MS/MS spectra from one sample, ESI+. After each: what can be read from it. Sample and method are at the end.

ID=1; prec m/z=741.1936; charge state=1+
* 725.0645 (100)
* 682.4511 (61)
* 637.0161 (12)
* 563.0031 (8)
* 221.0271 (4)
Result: Likely siloxane background ion. This scan alone may not settle the call. RT 1088 s.

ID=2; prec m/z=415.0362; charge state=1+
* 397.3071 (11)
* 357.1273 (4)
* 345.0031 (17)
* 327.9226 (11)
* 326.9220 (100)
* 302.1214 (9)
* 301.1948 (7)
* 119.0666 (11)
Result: Likely inorganic or metal-containing ion. This scan alone may not settle the call. RT 1129 s.

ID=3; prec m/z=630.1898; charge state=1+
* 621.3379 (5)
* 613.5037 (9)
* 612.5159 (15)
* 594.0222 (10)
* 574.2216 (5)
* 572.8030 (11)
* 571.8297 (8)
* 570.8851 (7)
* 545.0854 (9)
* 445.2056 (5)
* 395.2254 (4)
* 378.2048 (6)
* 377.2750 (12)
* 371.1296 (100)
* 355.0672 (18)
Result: Likely siloxane background ion. This scan alone may not settle the call. RT 807 s.

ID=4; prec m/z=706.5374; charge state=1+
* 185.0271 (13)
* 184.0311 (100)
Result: Tentatively the lipid PC 30:0 (C38H76NO8P, [M+H]+). This ion alone may not settle the call. RT 1093 s.

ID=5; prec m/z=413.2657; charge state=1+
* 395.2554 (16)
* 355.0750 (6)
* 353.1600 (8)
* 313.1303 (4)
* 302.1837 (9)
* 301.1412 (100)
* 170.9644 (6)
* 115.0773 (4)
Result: C24H38NaO4+; most likely C24H38O4 as [M+Na]+. No structure assigned. Class: Benzene and substituted derivatives. RT 786 s.
Possible structures for C24H38O4 [M+Na]+ (probability): 0.30 Dioctyl Phthalate, CCCCCCCCOC(=O)c1ccccc1C(=O)OCCCCCCCC; 0.08 Diisooctyl phthalate, CC(C)CCCCCOC(=O)c1ccccc1C(=O)OCCCCCC(C)C; 0.06 CCCCCCCCOC(=O)c1ccccc1C(=O)OCC(C)CC(C)(C)C; 0.04 CCCCCCC(C)OC(=O)c1ccccc1C(=O)OC(C)CCCCCC; 0.52 other
Peaks: 301.1412 = C16H22NaO4+; 395.2554 = C24H36NaO3+

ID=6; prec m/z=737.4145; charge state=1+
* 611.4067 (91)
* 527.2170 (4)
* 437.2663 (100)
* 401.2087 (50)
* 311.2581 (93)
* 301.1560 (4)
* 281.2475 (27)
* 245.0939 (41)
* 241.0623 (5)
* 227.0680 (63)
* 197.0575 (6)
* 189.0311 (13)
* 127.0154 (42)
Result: Formula candidates: C45H57N2O7+ (100% of fragment height). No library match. RT 734 s.

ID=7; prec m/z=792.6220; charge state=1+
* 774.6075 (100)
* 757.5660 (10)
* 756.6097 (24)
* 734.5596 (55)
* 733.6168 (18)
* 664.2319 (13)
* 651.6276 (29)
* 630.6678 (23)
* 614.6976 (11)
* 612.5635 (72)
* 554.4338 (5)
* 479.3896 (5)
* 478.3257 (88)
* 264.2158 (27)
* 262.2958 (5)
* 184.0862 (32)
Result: Neutral losses: H2O to 774.6075, C6H12O6 to 612.5635. No confident formula. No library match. RT 1209 s.

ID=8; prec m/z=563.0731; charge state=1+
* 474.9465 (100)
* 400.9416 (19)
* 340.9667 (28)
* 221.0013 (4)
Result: Likely inorganic or metal-containing ion. This scan alone may not settle the call. RT 1047 s.

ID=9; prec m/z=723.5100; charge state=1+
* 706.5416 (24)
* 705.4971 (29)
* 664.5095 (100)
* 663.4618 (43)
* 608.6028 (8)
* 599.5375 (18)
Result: Neutral losses: H2O to 705.4971. Formula candidates: C39H71N4O6S+ (64% of fragment height). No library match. RT 1264 s.

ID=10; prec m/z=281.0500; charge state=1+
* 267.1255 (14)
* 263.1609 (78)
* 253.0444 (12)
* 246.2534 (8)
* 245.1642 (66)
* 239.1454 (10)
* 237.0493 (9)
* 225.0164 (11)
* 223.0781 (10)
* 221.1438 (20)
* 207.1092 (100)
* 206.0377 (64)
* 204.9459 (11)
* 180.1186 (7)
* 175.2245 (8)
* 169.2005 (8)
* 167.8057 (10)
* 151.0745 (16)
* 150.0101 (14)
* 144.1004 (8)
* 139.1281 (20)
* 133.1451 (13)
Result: No confident formula. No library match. RT 843 s.

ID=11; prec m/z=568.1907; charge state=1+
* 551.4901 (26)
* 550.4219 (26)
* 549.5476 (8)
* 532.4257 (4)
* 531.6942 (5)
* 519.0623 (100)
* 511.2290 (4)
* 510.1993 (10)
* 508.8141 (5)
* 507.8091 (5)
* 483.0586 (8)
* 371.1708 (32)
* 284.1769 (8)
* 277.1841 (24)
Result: Likely siloxane background ion. This scan alone may not settle the call. RT 682 s.

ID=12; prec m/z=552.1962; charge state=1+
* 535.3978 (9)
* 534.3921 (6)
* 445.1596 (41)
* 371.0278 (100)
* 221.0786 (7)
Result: Likely siloxane background ion. This scan alone may not settle the call. RT 856 s.

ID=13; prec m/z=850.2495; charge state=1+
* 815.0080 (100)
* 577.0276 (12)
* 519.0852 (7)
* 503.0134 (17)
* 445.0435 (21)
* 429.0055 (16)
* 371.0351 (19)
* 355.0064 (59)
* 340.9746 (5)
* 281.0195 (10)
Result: Likely siloxane background ion. This scan alone may not settle the call. RT 943 s.

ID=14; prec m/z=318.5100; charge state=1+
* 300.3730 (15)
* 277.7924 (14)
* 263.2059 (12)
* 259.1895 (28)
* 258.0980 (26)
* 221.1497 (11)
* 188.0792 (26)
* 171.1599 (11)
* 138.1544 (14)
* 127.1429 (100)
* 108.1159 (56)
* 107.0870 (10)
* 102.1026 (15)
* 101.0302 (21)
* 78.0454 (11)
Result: Low-mass fragments fit 107.0870 C8H11+, 102.1026 C4H12N3+. No confident formula. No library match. RT 690 s.

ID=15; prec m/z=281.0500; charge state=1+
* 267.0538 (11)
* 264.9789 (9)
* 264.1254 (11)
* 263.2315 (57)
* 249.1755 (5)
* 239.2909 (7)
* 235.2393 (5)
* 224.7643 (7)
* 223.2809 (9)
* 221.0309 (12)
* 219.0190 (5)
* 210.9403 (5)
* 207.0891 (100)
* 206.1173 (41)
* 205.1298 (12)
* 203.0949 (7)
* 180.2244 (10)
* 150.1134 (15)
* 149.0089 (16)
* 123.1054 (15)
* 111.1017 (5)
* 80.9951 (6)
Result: Neutral losses: C2H4O2 to 221.0309, C5H8O4 to 149.0089. No confident formula. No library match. RT 1150 s.

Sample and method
Source: Homo sapiens
Instrument: LTQ Velos ETD
Clinical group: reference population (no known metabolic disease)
Method: lipidomics LC-MS/MS positive mode
Material: cerebrospinal fluid
Data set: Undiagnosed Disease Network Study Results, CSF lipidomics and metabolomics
